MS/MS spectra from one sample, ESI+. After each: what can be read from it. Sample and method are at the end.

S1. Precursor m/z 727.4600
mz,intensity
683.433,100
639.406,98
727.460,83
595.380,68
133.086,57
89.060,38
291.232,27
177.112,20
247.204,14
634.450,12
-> Low-mass fragments fit 89.060 C4H9O2+. Possible markers: 89.060 (polyethylene glycol unit). No confident formula. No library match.

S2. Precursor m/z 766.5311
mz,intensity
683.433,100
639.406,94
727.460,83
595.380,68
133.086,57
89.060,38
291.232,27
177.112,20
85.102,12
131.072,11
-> Tentative composition C39H76NO13+. Some main peaks are unassigned, so the spectrum may be mixed.

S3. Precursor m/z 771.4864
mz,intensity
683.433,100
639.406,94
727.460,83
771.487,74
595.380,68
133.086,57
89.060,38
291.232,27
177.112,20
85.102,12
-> Low-mass fragments fit 89.060 C4H9O2+, 85.102 C6H13+. Possible markers: 89.060 (polyethylene glycol unit). No confident formula. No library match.

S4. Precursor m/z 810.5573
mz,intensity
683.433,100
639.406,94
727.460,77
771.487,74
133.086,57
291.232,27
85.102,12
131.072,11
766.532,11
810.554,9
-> Low-mass fragments fit 85.102 C6H13+. No confident formula. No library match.

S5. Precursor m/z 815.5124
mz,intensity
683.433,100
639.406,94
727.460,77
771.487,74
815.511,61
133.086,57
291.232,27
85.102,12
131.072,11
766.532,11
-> Low-mass fragments fit 85.102 C6H13+. No confident formula. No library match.

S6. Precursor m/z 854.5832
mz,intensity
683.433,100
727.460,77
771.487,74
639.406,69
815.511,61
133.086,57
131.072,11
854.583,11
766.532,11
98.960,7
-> No confident formula. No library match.

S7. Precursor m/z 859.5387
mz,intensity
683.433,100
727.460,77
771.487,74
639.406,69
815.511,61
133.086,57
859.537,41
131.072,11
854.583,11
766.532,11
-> No confident formula. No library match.

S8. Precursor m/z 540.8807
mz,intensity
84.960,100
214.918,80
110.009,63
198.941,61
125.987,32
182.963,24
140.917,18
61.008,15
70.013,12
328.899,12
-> Likely inorganic or metal-containing ion.

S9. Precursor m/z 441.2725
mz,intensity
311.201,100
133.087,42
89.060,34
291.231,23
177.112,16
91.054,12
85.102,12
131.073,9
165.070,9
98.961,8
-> Low-mass fragments fit 91.054 C7H7+, 89.060 C4H9O2+, 85.102 C6H13+. Possible markers: 89.060 (polyethylene glycol unit). No confident formula. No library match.

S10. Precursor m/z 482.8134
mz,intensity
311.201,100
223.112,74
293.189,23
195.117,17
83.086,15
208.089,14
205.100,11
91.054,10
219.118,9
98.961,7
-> Low-mass fragments fit 91.054 C7H7+, 83.086 C6H11+. No confident formula. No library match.

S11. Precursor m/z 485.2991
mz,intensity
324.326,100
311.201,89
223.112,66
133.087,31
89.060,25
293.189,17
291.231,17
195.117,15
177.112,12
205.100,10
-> Low-mass fragments fit 89.060 C4H9O2+. Possible markers: 89.060 (polyethylene glycol unit). No confident formula. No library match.

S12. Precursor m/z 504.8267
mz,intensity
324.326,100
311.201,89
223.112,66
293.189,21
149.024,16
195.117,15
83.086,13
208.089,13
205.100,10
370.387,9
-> Low-mass fragments fit 83.086 C6H11+. No confident formula. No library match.

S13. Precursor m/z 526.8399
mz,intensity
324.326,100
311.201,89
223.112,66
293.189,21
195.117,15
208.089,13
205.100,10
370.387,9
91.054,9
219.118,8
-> Low-mass fragments fit 91.054 C7H7+. No confident formula. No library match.

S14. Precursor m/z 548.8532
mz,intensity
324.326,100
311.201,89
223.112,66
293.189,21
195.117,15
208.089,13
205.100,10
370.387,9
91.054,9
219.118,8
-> Low-mass fragments fit 91.054 C7H7+. No confident formula. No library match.

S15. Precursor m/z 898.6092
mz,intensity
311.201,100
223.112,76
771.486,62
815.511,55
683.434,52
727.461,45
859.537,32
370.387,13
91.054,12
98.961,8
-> Low-mass fragments fit 91.054 C7H7+. No confident formula. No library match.

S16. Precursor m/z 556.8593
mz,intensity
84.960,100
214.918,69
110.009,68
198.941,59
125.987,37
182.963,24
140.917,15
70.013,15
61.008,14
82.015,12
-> Likely inorganic or metal-containing ion.

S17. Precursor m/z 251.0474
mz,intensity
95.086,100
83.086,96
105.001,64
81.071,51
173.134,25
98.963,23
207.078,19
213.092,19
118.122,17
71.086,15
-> Low-mass fragments fit 81.071 C6H9+. No confident formula. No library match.

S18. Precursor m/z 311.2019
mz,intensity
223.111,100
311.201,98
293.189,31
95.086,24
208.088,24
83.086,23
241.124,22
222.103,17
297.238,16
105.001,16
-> [M+H]+ of C21H26O2, probably Cannabinol, CCCCCc1cc(O)c2c(c1)OC(C)(C)c1ccc(C)cc1-2.

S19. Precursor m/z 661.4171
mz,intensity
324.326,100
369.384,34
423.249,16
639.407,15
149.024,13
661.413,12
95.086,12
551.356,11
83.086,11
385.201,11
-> Low-mass fragments fit 95.086 C7H11+, 83.086 C6H11+. No confident formula. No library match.

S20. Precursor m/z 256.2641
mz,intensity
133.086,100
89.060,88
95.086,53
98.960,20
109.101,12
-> Tentative composition C16H34NO+. Some main peaks are unassigned, so the spectrum may be mixed.

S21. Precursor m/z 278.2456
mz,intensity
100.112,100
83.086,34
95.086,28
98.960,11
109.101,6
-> Low-mass fragments fit 109.101 C8H13+, 100.112 C6H14N+, 83.086 C6H11+. No confident formula. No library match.

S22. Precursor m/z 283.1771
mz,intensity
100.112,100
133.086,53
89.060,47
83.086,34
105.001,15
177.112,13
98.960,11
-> Tentative composition C12H27O7+.

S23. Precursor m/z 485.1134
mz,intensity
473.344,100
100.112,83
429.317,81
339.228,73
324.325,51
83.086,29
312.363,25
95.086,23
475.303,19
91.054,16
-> Low-mass fragments fit 100.112 C6H14N+, 95.086 C7H11+, 83.086 C6H11+. No confident formula. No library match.

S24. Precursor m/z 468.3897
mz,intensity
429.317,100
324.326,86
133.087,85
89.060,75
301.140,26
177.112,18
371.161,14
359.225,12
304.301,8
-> Tentative composition C24H54NO7+.
Annotated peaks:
324.326: C21H42NO+
304.301: C21H38N+

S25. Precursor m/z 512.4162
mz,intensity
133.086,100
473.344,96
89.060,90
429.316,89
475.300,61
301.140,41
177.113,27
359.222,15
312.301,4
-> Ion C26H58NO8+, likely [M+NH4]+ of C26H54O8; structure open. Some main peaks are unassigned, so the spectrum may be mixed.

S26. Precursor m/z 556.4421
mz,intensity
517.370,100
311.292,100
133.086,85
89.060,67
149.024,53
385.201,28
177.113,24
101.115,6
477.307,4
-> Tentative composition C28H62NO9+.
Annotated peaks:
177.113: C8H17O4+
149.024: C8H5O3+
133.086: C6H13O3+
89.060: C4H9O2+

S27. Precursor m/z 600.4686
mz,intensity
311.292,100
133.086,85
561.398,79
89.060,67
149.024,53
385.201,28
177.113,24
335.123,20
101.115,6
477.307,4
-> Composition C30H66NO10+; not identified further.
Annotated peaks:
177.113: C8H17O4+
149.024: C8H5O3+
133.086: C6H13O3+
89.060: C4H9O2+

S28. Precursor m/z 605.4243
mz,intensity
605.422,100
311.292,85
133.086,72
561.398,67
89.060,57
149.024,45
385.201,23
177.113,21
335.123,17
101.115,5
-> Tentative composition C30H62NaO10+.
Annotated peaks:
605.422: C30H62NaO10+ precursor
561.398: C28H58NaO9+
177.113: C8H17O4+
149.024: C8H5O3+
133.086: C6H13O3+
89.060: C4H9O2+

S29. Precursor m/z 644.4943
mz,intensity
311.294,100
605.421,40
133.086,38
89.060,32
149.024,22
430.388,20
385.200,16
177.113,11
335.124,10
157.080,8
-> Ion C32H70NO11+, likely [M+NH4]+ of C32H66O11; structure open.
Annotated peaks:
311.294: C20H39O2+
177.113: C8H17O4+
149.024: C8H5O3+
133.086: C6H13O3+
89.060: C4H9O2+
Chance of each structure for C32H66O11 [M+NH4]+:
0.44 CCCCCCCCCCCCOCCOCCOCCOCCOCCOCCOCCOCCOCCOCCO
0.56 not listed

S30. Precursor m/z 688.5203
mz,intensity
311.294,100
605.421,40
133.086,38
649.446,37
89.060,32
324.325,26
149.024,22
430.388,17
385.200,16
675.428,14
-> Tentative composition C34H74NO12+.
Annotated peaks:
324.325: C21H42NO+
311.294: C20H39O2+
149.024: C8H5O3+
133.086: C6H13O3+
89.060: C4H9O2+

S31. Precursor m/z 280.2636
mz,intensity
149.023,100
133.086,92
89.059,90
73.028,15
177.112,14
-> Tentative composition C18H34NO+. Some main peaks are unassigned, so the spectrum may be mixed.

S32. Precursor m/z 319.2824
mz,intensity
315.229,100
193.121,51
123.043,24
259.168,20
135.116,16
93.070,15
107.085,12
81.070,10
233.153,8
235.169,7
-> Low-mass fragments fit 107.085 C8H11+, 93.070 C7H9+, 81.070 C6H9+. No confident formula. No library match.

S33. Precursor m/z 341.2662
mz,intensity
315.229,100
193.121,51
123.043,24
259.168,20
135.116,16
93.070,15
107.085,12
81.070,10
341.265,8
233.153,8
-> Low-mass fragments fit 107.085 C8H11+, 93.070 C7H9+, 81.070 C6H9+. No confident formula. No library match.

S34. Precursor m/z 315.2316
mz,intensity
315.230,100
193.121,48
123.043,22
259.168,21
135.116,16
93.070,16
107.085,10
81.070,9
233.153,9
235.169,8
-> Losses from the precursor: C4H8 to 259.168. Low-mass fragments fit 135.116 C10H15+, 107.085 C8H11+, 93.070 C7H9+, 81.070 C6H9+. No confident formula. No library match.
